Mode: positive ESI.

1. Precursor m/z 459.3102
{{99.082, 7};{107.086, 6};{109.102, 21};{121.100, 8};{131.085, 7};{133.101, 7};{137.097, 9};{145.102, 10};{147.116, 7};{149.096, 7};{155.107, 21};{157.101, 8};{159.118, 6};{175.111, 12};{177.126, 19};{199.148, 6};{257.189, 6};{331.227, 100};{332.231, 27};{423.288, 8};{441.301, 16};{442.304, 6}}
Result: Tentative composition C28H43O5+. Retention time: 334 s.
Peak formulas, by exact mass: 99.082 = C6H11O+; 107.086 = C8H11+; 109.102 = C8H13+; 131.085 = C10H11+; 133.101 = C10H13+; 137.097 = C9H13O+; 145.102 = C11H13+; 149.096 = C10H13O+; 155.107 = C9H15O2+; 157.101 = C12H13+; 175.111 = C12H15O+; 199.148 = C15H19+; 331.227 = C21H31O3+; 423.288 = C28H39O3+ (loss of 2 H2O); 441.301 = C28H41O4+ (loss of H2O)

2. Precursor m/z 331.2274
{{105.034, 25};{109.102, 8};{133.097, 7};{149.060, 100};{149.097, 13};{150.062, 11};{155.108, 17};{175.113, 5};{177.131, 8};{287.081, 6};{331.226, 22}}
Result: Candidate ion formulas, none certain: C21H31O3+ (score 0.71, explains 55%). Top candidate: [M+H]+ of C21H30O3. If C21H31O3+: fragments: 149.097 C10H13O+, 149.060 C9H9O2+, 109.102 C8H13+, 105.034 C7H5O+. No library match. Retention time: 334 s.

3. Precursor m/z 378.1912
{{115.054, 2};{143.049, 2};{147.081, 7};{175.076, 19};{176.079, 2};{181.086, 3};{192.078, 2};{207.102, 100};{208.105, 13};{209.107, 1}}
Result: Likely formula C20H24O6 ([M+NH4]+, ion C20H28NO6+). Retention time: 339 s.
Candidates for C20H24O6 [M+NH4]+, with the chance of each: COc1cc(C2CC(C)c3cc(OC)c(O)c(OC)c32)cc(OC)c1O 0.18; COc1cc(C=CC(C)c2cc(OC)c(O)c(OC)c2)cc(OC)c1O 0.09; COc1cc(C2CCCc3cc(OC)c(O)c(OC)c32)cc(OC)c1O (in silico) 0.03; none of these 0.70
Peak formulas, by exact mass: 147.081 = C10H11O+; 175.076 = C11H11O2+; 207.102 = C12H15O3+

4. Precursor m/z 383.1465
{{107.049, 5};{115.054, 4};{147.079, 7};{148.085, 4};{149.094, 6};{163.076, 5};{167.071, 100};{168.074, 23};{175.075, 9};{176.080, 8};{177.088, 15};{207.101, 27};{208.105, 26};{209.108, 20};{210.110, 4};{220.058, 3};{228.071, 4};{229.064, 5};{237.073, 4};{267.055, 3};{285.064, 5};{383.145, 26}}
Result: Tentative composition C20H24NaO6+. Retention time: 342 s.
Peak formulas, by exact mass: 107.049 = C7H7O+; 115.054 = C9H7+; 147.079 = C8H12NaO+; 149.094 = C8H14NaO+; 163.076 = C10H11O2+; 167.071 = C9H11O3+; 175.075 = C11H11O2+; 177.088 = C9H14NaO2+; 207.101 = C12H15O3+; 229.064 = C17H9O+; 383.145 = precursor

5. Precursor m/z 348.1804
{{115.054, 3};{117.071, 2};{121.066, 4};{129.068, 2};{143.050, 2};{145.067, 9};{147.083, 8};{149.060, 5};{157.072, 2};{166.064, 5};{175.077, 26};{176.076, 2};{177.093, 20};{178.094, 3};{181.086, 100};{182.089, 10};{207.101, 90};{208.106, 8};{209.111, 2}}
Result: Likely formula C19H22O5 ([M+NH4]+, ion C19H26NO5+). Retention time: 347 s.
Peak formulas, by exact mass: 149.060 = C9H9O2+; 175.077 = C11H11O2+; 181.086 = C10H13O3+; 207.101 = C12H15O3+

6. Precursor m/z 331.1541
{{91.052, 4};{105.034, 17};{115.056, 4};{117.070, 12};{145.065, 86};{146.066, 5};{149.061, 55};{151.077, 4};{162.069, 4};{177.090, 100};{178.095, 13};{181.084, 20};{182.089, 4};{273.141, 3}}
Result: Likely formula C19H22O5 ([M+H]+, ion C19H23O5+). Retention time: 347 s.
Peak formulas, by exact mass: 105.034 = C7H5O+; 117.070 = C9H9+; 145.065 = C10H9O+; 149.061 = C9H9O2+; 177.090 = C11H13O2+

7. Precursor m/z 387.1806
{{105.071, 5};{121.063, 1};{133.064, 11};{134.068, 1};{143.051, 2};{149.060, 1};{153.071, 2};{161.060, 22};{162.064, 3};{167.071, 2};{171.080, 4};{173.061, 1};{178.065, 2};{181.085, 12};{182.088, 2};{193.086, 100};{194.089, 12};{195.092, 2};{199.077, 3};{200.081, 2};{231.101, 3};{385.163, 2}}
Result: Tentative composition C22H27O6+. Retention time: 350 s.
Peak formulas, by exact mass: 105.071 = C8H9+; 133.064 = C9H9O+; 161.060 = C10H9O2+; 193.086 = C11H13O3+

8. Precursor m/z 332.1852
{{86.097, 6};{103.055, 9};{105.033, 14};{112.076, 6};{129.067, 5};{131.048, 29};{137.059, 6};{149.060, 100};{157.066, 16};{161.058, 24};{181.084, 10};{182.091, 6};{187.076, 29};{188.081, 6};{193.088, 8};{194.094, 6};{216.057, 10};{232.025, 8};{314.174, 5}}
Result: Small ions: 103.055 C8H7+, 86.097 C5H12N+. Formula: undetermined. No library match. Retention time: 352 s.

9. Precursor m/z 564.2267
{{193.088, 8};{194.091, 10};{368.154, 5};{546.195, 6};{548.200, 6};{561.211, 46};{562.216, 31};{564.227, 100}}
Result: Tentative composition C40H27N4+. The selected precursor is its M+1 isotope peak. Retention time: 352 s.

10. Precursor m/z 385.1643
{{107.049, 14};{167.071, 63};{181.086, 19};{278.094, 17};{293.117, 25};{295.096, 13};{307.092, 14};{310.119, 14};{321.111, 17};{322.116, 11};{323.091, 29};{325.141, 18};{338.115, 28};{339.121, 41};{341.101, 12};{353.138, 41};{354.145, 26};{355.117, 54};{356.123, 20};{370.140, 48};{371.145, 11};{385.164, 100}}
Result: Tentative composition C22H25O6+. Retention time: 353 s.
Peak formulas, by exact mass: 107.049 = C7H7O+; 167.071 = C9H11O3+; 181.086 = C10H13O3+; 278.094 = C18H14O3+•; 293.117 = C19H17O3+ (loss of C3H8O3); 295.096 = C18H15O4+ (loss of C4H10O2); 310.119 = C19H18O4+•; 321.111 = C20H17O4+ (loss of C2H8O2); 323.091 = C19H15O5+ (loss of C3H10O); 338.115 = C20H18O5+•; 341.101 = C19H17O6+ (loss of C3H8); 353.138 = C21H21O5+ (loss of CH4O); 354.145 = C21H22O5+•; 355.117 = C20H19O6+ (loss of C2H6); 370.140 = C21H22O6+•; 385.164 = precursor

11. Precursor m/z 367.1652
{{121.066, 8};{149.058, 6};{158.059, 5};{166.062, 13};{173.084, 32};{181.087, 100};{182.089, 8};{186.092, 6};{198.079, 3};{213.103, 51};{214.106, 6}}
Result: Tentative composition C21H23N2O4+. Retention time: 355 s.
Peak formulas, by exact mass: 121.066 = C8H9O+; 166.062 = C9H10O3+•; 173.084 = C11H11NO+•; 181.087 = C10H13O3+; 186.092 = C12H12NO+; 213.103 = C13H13N2O+

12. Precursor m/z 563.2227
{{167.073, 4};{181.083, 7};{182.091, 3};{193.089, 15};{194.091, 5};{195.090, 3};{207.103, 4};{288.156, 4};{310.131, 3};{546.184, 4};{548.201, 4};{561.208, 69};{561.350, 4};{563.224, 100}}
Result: Tentative composition C40H27N4+. Retention time: 358 s.

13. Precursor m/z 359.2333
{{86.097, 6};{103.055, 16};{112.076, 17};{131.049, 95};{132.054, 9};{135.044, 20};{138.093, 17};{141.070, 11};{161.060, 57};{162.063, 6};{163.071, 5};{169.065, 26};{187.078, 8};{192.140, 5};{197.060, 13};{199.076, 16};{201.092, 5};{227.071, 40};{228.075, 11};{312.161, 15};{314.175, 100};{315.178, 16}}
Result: Mass differences fit C2H7N to 314.175. Small ions: 141.070 C11H9+, 112.076 C6H10NO+, 103.055 C8H7+, 86.097 C5H12N+. Candidate ion formulas, none certain: C21H31N2O3+ (score 0.27, explains 70%). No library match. Retention time: 392 s.

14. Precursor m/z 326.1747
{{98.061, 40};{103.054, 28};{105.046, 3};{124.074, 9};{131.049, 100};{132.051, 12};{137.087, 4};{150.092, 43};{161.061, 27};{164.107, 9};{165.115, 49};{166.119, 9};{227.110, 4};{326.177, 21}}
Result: [M+H]+ of C20H23NO3; best candidate, uncertain: O=C(C=CC=CCCC=Cc1ccc2c(c1)OCO2)N1CCCC1. Retention time: 397 s.
Candidates for C20H23NO3 [M+H]+, with the chance of each: O=C(C=CC=CCCC=Cc1ccc2c(c1)OCO2)N1CCCC1 0.70; none of these 0.30
Peak formulas, by exact mass: 98.061 = C5H8NO+; 103.054 = C8H7+; 131.049 = C9H7O+; 150.092 = C9H12NO+; 161.061 = C10H9O2+; 164.107 = C10H14NO+; 165.115 = C10H15NO+•; 326.177 = precursor

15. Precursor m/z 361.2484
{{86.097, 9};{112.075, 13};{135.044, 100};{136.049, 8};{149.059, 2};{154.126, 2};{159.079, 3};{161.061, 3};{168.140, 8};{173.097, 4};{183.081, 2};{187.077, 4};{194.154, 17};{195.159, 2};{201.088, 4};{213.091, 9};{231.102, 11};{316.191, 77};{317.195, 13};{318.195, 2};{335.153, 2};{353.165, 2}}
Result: Likely formula C21H32N2O3 ([M+H]+, ion C21H33N2O3+). Retention time: 402 s.
Peak formulas, by exact mass: 86.097 = C5H12N+; 112.075 = C6H10NO+; 135.044 = C8H7O2+; 168.140 = C10H18NO+; 187.077 = C12H11O2+; 194.154 = C12H20NO+; 231.102 = C14H15O3+; 316.191 = C19H26NO3+ (loss of C2H7N)

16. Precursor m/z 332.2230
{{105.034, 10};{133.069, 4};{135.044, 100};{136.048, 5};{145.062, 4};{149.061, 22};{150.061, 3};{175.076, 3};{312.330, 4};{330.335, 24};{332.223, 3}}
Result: Tentative composition C20H30NO3+. Likely class: Benzodioxoles. Retention time: 424 s.
Peak formulas, by exact mass: 105.034 = C7H5O+; 135.044 = C8H7O2+; 332.223 = precursor

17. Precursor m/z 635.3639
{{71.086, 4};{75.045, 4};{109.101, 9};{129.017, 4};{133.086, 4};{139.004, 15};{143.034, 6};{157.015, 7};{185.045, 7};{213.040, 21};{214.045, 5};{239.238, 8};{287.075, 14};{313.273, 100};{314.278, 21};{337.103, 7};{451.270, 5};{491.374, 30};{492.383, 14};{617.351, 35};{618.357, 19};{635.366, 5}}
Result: Mass differences fit H2O to 617.351. Small ions: 109.101 C8H13+. Formula: undetermined. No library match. Retention time: 458 s.

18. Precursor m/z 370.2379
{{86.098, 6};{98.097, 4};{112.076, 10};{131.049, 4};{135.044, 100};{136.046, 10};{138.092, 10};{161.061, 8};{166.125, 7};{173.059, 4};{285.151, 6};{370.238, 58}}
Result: [M+H]+ of C23H31NO3; best candidate, uncertain: O=C(C=CCCCCCCC=Cc1ccc2c(c1)OCO2)N1CCCCC1. Likely class: Benzodioxoles. Retention time: 472 s.
Candidates for C23H31NO3 [M+H]+, with the chance of each: O=C(C=CCCCCCCC=Cc1ccc2c(c1)OCO2)N1CCCCC1 0.59; none of these 0.41
Peak formulas, by exact mass: 98.097 = C6H12N+; 112.076 = C6H10NO+; 131.049 = C9H7O+; 135.044 = C8H7O2+; 138.092 = C8H12NO+; 285.151 = C18H21O3+ (loss of C5H11N); 370.238 = precursor

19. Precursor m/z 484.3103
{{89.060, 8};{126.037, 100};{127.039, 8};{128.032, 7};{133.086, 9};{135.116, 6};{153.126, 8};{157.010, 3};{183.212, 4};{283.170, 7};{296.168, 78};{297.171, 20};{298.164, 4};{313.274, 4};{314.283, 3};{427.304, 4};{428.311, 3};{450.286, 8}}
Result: Tentative composition C26H46NO5S+. Retention time: 486 s.
Peak formulas, by exact mass: 126.037 = C6H8NS+; 135.116 = C10H15+; 296.168 = C16H26NO2S+; 298.164 = C15H24NO5+; 313.274 = C19H37O3+

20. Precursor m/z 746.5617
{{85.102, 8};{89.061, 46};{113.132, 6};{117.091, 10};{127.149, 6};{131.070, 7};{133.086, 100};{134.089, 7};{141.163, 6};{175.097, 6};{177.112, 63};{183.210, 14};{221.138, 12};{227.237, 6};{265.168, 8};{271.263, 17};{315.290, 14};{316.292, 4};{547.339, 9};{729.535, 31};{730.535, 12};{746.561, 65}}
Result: Tentative composition C37H80NO13+. Retention time: 489 s.
Candidates for C37H76O13 [M+NH4]+, with the chance of each: CCCCCCCCCCCCCOCCOCCOCCOCCOCCOCCOCCOCCOCCOCCOCCOCCO 0.28; CC(C)CCCCCCCCCCOCCOCCOCCOCCOCCOCCOCCOCCOCCOCCOCCOCCO 0.04; CCCCCCC(CCCCC)COCCOCCOCCOCCOCCOCCOCCOCCOCCOCCOCCOCCO 0.03; none of these 0.65
Peak formulas, by exact mass: 85.102 = C6H13+; 89.061 = C4H9O2+; 113.132 = C8H17+; 117.091 = C6H13O2+; 127.149 = C9H19+; 131.070 = C6H11O3+; 133.086 = C6H13O3+; 175.097 = C8H15O4+; 177.112 = C8H17O4+; 183.210 = C13H27+; 221.138 = C10H21O5+; 227.237 = C15H31O+; 271.263 = C17H35O2+; 315.290 = C19H39O3+; 729.535 = C37H77O13+ (loss of NH3); 730.535 = C36H76NO13+ (loss of CH4); 746.561 = precursor

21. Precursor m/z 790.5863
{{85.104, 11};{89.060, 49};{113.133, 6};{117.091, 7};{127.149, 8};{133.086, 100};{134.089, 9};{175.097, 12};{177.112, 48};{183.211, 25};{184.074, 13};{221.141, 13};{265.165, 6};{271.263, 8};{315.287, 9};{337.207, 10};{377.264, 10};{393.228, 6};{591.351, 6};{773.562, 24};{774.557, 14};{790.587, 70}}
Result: Likely formula C39H80O14 ([M+NH4]+, ion C39H84NO14+). Retention time: 490 s.
Candidates for C39H80O14 [M+NH4]+, with the chance of each: CCCCCCCCCCCCCOCCOCCOCCOCCOCCOCCOCCOCCOCCOCCOCCOCCOCCO 0.37; CC(C)CCCCCCCCCCOCCOCCOCCOCCOCCOCCOCCOCCOCCOCCOCCOCCOCCO 0.06; none of these 0.57
Peak formulas, by exact mass: 89.060 = C4H9O2+; 113.133 = C8H17+; 117.091 = C6H13O2+; 127.149 = C9H19+; 133.086 = C6H13O3+; 175.097 = C8H15O4+; 177.112 = C8H17O4+; 183.211 = C13H27+; 184.074 = C9H12O4+•; 221.141 = C13H19NO2+•; 265.165 = C12H25O6+; 271.263 = C17H35O2+; 393.228 = C22H33O6+; 773.562 = C39H81O14+ (loss of NH3); 774.557 = C38H80NO14+ (loss of CH4); 790.587 = precursor

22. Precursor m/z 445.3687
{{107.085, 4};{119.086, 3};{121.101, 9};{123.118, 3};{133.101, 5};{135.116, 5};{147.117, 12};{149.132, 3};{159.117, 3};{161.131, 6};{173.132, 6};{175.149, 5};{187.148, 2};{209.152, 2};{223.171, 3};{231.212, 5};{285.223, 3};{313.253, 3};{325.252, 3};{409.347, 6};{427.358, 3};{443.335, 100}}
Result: Small ions: 147.117 C11H15+, 135.116 C10H15+, 121.101 C9H13+. Formula: undetermined. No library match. Retention time: 495 s.

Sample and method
Source given for the study: food metagenome
Mass spectrometer: maXis
Preparation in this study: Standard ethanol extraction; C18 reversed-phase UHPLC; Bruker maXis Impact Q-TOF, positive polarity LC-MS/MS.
Study design: Global FoodOmics survey of metabolites in many fruits and vegetables, extracted with ethanol. Each run is a different food item, with no experimental treatment groups, plus blanks and a standard mix.
Material: mushroom
Method: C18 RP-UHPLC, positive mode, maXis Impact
Treatment: cooked
Extract: ethanol
Dataset: GFOP - Food - Plate12 fruit vegetable
MassIVE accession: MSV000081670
